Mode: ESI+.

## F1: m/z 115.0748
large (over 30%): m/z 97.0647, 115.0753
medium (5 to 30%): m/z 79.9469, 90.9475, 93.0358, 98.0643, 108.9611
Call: Ion C6H11O2+, likely [M+H]+ of C6H10O2; structure open. Elutes at 1.1 min.

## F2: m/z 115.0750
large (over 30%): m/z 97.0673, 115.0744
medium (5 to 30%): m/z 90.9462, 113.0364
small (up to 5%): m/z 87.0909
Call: The ion is C6H11O2+. A better scan would help confirm this. Elutes at 1.2 min.

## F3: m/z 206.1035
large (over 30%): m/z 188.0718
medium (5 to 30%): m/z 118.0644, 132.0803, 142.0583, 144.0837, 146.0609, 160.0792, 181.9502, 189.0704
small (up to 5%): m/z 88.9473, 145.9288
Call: By mass alone: 132.0803 C9H10N+. Elutes at 1.5 min.

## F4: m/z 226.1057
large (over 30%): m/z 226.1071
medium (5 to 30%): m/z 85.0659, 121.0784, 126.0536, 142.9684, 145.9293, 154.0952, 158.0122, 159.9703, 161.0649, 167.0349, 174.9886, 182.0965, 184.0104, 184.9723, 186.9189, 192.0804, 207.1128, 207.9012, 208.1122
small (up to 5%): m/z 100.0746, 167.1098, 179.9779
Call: Best ion formula, uncertain: C11H16NO4+. A better scan would help confirm this. Elutes at 1.6 min.

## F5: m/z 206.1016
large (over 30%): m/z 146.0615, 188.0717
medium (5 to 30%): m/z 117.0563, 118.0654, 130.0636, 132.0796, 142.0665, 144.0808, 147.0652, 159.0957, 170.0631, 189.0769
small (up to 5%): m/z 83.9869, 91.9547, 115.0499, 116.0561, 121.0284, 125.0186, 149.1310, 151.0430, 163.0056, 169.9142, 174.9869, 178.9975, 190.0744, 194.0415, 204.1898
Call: Best ion formula, uncertain: C11H13N2O2+. What was isolated is the M+1 isotope of that ion. Elutes at 1.6 min.

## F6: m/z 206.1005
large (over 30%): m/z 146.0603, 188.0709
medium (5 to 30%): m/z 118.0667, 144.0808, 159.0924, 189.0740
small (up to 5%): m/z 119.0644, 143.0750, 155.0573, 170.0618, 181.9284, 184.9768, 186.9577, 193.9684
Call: [M+H]+ of C11H12N2O2, probably Tryptophan, NC(Cc1c[nH]c2ccccc12)C(=O)O. Likely class: Indoles and derivatives. What was isolated is the M+1 isotope of that ion. Elutes at 1.6 min.

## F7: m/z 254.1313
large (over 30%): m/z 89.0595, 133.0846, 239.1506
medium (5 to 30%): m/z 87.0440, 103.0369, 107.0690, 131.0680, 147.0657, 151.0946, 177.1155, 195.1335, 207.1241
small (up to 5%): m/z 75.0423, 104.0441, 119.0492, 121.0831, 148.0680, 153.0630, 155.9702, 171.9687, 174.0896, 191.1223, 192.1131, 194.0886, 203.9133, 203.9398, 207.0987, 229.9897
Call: Unknown. Elutes at 1.8 min.

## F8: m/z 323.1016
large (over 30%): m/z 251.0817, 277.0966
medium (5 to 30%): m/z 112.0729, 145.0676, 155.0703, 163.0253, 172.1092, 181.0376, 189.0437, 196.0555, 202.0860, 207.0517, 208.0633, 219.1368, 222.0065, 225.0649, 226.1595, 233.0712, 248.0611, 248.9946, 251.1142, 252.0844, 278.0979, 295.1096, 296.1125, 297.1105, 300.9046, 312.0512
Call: Ion C18H15N2O4+, likely [M+H]+ of C18H14N2O4; structure open. A better scan would help confirm this. Elutes at 1.9 min.
Annotated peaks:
m/z 163.0253 C8H5NO3+•
m/z 181.0376 C8H7NO4+•
m/z 202.0860 C12H12NO2+
m/z 207.0517 C10H9NO4+•
m/z 225.0649 C13H9N2O2+ loss of C5H6O2
m/z 233.0712 C15H9N2O+ loss of C3H6O3
m/z 251.0817 C15H11N2O2+ loss of C3H4O2
m/z 277.0966 C17H13N2O2+ loss of CH2O2

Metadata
Sample origin: Homo sapiens
Acquired on: maXis
Study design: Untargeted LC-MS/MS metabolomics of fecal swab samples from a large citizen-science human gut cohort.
Material: feces
Clinical group: unhealthy (not otherwise specified)
Extract: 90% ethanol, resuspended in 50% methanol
Data set: AmericanGut3K dataset
Accession: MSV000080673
